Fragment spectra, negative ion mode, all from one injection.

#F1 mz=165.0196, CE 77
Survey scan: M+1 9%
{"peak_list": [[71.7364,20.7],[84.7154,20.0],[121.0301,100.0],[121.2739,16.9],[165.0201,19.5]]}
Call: Likely formula C8H6O4 ([M-H]-, ion C8H5O4-). This scan alone may not settle the call. Elutes at 12.6 min.
Structure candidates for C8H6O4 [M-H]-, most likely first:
  13% Piperonylic Acid, O=C(O)c1ccc2c(c1)OCO2
  7% Terephthalic acid, O=C(O)c1ccc(C(=O)O)cc1
  80% something else
Assigned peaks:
  121.0301 = C7H5O2- (loss of CO2)
  165.0201 = C8H5O4- (precursor)

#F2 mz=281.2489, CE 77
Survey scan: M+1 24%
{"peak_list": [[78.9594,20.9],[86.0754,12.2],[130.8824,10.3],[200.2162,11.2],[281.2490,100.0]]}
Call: Composition C18H33O2-; not identified further. Elutes at 12.6 min.

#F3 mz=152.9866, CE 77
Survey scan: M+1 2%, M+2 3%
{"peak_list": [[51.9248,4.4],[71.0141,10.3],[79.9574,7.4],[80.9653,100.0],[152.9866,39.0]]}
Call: Tentatively 3-Sulfopropanoic acid, O=C(O)CCS(=O)(=O)O (C3H6O5S, [M-H]-). Elutes at 12.6 min.
Structure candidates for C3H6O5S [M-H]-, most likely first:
  58% 3-Sulfopropanoic acid, O=C(O)CCS(=O)(=O)O
  5% 3-hydroxy-2-oxopropane-1-sulfonic acid, O=C(CO)CS(=O)(=O)O
  37% something else
Assigned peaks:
  71.0141 = C3H3O2- (loss of H2O3S)
  80.9653 = HO3S- (loss of C3H4O2)
  152.9866 = C3H5O5S- (precursor)

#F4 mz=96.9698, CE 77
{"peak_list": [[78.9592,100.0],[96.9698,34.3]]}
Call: Composition CH2ClO3-; not identified further. This scan alone may not settle the call. Elutes at 12.6 min.
Structure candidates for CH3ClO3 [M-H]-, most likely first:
  30% chloromethanetriol, OC(O)(O)Cl
  4% chloro(trioxidanyl)methane, OOOCCl
  66% something else
Assigned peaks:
  78.9592 = CClO2- (loss of H2O)
  96.9698 = CH2ClO3- (precursor)

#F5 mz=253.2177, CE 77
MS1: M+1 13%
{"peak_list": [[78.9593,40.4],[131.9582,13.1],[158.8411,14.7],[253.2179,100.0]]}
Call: Composition C16H29O2-; not identified further. Elutes at 12.6 min.

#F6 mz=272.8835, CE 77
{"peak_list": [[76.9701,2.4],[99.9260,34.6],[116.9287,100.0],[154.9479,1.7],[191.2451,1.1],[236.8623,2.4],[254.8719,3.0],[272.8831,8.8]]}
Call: Likely inorganic or metal-containing ion. This scan alone may not settle the call. Elutes at 12.6 min.

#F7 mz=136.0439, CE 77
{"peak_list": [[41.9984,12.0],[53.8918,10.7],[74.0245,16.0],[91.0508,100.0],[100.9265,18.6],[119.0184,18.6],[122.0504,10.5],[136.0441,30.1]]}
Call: Best ion formula, uncertain: C4H10NO2S-. Elutes at 12.6 min.

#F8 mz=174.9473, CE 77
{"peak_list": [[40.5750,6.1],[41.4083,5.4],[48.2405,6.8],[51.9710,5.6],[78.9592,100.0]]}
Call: Best ion formula, uncertain: CH4O6PS-. This scan alone may not settle the call. Elutes at 12.6 min.
Assigned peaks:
  78.9592 = O3P- (loss of CH4O3S)

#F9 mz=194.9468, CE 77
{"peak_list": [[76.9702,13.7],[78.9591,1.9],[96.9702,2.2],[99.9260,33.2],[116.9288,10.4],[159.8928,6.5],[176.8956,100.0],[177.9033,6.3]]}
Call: Likely inorganic or metal-containing ion. The spectrum may be mixed. Elutes at 12.6 min.

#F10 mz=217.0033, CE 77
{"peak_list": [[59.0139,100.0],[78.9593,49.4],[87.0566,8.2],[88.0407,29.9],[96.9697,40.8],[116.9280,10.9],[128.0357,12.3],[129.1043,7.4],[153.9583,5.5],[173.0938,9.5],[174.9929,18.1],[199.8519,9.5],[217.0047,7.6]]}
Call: Likely inorganic or metal-containing ion. This scan alone may not settle the call. The spectrum may be mixed. Elutes at 12.6 min.

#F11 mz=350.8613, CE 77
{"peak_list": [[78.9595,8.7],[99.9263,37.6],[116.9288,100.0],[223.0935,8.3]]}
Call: Likely inorganic or metal-containing ion. Elutes at 12.6 min.

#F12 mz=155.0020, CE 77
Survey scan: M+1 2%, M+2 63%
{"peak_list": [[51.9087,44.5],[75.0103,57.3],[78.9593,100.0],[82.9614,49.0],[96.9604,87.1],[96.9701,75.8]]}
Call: Best ion formula, uncertain: C3H7O5S-. This scan alone may not settle the call. Much of the strong signal is not assigned to this ion. Elutes at 12.7 min.

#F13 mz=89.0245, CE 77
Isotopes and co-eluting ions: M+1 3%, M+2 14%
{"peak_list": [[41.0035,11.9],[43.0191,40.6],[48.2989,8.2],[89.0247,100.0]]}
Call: Composition C3H5O3-; not identified further. Elutes at 12.7 min.
Assigned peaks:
  41.0035 = C2HO- (loss of CH4O2)
  43.0191 = C2H3O- (loss of CH2O2)
  89.0247 = C3H5O3- (precursor)

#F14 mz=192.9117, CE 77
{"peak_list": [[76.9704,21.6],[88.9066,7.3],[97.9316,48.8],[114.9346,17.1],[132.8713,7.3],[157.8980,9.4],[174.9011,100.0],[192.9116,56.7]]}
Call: Likely inorganic or metal-containing ion. This scan alone may not settle the call. Elutes at 12.7 min.

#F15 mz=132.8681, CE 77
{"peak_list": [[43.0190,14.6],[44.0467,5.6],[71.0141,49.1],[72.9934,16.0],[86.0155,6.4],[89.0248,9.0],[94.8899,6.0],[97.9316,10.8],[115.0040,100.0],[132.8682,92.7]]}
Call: Formula: undetermined. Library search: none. The spectrum may be mixed. Elutes at 12.7 min.

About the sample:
Sample origin: Escherichia coli
Mass spectrometer: Thermo Orbitrap Exploris 240
Run details: strain: clinical isolate; time: 4 h; material: bacterial cell pellet; dose: 4x MIC
Dataset: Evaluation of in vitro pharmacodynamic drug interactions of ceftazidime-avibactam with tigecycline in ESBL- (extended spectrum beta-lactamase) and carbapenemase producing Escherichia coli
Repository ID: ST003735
